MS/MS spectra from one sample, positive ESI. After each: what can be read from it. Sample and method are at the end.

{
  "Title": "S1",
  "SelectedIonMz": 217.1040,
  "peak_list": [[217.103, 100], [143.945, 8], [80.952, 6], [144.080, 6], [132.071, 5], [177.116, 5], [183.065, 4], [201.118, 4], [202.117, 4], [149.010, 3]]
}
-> Likely inorganic or metal-containing ion. This scan alone may not settle the call. It comes off at 13.5 min.

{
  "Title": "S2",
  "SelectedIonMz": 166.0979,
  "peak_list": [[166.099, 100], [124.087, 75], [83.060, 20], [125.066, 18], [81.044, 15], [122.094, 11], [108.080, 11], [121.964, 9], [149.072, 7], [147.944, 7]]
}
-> Mass differences fit C2H2O to 124.087. Small ions: 124.087 C6H10N3+, 108.080 C7H10N+, 83.060 C4H7N2+, 81.044 C4H5N2+. It comes off at 13.5 min.

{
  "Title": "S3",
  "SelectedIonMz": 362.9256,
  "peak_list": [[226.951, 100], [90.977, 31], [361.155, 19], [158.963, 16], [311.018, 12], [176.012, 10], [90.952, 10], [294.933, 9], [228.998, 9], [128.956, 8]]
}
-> Likely inorganic or metal-containing ion. It comes off at 13.6 min.

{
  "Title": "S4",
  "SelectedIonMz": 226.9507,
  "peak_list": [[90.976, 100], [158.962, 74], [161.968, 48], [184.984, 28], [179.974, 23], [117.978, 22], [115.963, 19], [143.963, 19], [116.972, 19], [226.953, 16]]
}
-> Likely inorganic or metal-containing ion. It comes off at 13.6 min.

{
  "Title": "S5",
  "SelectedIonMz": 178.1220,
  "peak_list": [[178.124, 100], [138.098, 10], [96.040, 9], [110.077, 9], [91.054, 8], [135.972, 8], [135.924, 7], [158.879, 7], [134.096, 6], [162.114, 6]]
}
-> Fragment formulas: 134.096 C9H12N+, 91.054 C7H7+. Tentative composition C11H16NO+. It comes off at 13.7 min.

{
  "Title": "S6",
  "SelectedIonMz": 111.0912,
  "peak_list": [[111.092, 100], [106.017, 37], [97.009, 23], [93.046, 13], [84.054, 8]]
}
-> The ion is C6H11N2+. This scan alone may not settle the call. It comes off at 13.7 min.

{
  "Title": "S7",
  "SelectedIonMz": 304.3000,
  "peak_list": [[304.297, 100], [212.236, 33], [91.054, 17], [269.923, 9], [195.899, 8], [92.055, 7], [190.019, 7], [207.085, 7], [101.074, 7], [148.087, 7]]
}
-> Small ions: 91.054 C7H7+. Often a marker: 91.054 (benzyl or tropylium); isomers are possible. Ranked ion formulas (unconfirmed): C21H38N+ 0.13. It comes off at 13.8 min.

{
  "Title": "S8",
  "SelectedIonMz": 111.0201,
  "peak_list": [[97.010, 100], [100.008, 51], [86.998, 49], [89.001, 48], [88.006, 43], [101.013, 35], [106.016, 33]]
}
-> Tentative composition C2H8O3P+. This scan alone may not settle the call. It comes off at 13.8 min.

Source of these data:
MS platform: maXis
Run type: pooled QC
Study: CalTech murine model autism study
Repository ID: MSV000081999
